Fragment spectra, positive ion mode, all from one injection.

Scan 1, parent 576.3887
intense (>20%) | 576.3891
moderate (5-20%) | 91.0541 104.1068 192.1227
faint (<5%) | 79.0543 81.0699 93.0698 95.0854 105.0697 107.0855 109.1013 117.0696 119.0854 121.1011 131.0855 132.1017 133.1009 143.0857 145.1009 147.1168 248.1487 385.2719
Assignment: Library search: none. No formula scored well. Small ions: 147.1168 C11H15+, 143.0857 C11H11+, 132.1017 C6H14NO2+, 131.0855 C10H11+, 119.0854 C9H11+, 117.0696 C9H9+, 109.1013 C8H13+, 107.0855 C8H11+, 105.0697 C8H9+, 104.1068 C5H14NO+, 95.0854 C7H11+, 93.0698 C7H9+, 91.0541 C7H7+, 81.0699 C6H9+, 79.0543 C6H7+. Eluted at 10.5 min.

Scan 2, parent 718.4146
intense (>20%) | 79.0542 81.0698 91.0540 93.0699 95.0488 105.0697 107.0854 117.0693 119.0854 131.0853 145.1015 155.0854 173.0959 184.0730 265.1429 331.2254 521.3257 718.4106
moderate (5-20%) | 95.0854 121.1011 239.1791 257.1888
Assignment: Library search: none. No formula scored well. Small ions: 155.0854 C12H11+, 131.0853 C10H11+, 119.0854 C9H11+, 117.0693 C9H9+, 107.0854 C8H11+, 105.0697 C8H9+, 95.0854 C7H11+, 95.0488 C6H7O+, 93.0699 C7H9+, 91.0540 C7H7+, 81.0698 C6H9+, 79.0542 C6H7+. Eluted at 10.6 min.

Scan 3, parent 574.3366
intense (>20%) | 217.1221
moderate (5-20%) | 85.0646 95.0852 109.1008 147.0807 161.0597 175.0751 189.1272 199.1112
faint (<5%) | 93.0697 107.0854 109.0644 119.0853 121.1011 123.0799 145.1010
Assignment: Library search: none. No formula scored well. Small ions: 109.1008 C8H13+, 95.0852 C7H11+, 85.0646 C5H9O+. Eluted at 10.8 min.

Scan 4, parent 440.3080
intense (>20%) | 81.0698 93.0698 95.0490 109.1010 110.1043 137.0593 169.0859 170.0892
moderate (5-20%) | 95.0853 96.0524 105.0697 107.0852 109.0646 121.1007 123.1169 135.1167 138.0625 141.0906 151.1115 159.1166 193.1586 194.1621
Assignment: Ion C25H43O6+, likely [M+H]+ of C25H42O6; structure open. The selected precursor is its M+1 isotope peak. Eluted at 10.8 min.

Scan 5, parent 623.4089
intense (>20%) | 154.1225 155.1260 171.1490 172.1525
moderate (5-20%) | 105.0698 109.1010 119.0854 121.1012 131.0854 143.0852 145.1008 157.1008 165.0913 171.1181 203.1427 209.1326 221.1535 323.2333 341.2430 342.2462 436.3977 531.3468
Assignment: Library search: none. No formula scored well. Small ions: 171.1490 C9H19N2O+, 157.1008 C12H13+, 154.1225 C9H16NO+, 143.0852 C11H11+, 131.0854 C10H11+, 119.0854 C9H11+, 109.1010 C8H13+, 105.0698 C8H9+. Eluted at 10.8 min.

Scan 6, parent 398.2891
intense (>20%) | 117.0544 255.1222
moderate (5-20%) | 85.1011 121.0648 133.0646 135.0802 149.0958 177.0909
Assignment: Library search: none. No formula scored well. Small ions: 149.0958 C10H13O+, 121.0648 C8H9O+, 117.0544 C5H9O3+, 85.1011 C6H13+. Eluted at 11.0 min.
